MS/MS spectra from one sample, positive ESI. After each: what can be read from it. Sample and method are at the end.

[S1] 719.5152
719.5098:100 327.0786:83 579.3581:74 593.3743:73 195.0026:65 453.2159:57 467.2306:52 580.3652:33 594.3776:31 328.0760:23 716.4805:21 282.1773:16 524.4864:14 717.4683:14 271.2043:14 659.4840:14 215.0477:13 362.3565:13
No formula scored well. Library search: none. Observed at 9.5 min.

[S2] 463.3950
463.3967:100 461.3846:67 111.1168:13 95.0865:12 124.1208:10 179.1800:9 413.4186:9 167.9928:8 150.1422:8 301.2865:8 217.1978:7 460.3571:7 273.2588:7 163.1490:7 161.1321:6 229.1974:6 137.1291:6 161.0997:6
Small ions: 163.1490 C12H19+, 161.1321 C12H17+, 111.1168 C8H15+, 95.0865 C7H11+. No formula scored well. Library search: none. Observed at 9.6 min.

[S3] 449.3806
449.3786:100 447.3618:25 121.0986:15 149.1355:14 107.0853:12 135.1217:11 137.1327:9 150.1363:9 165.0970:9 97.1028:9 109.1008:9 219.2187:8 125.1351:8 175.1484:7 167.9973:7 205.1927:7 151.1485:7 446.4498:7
Small ions: 151.1485 C11H19+, 137.1327 C10H17+, 107.0853 C8H11+. No formula scored well. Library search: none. Observed at 9.6 min.

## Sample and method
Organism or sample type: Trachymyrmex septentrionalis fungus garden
Mass spectrometer: maXis
Method: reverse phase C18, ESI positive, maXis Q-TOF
Latitude and longitude as deposited: 35.88 N, 78.76 W
Extract: dichloromethane-methanol 2:1
Material: fungus garden
Study: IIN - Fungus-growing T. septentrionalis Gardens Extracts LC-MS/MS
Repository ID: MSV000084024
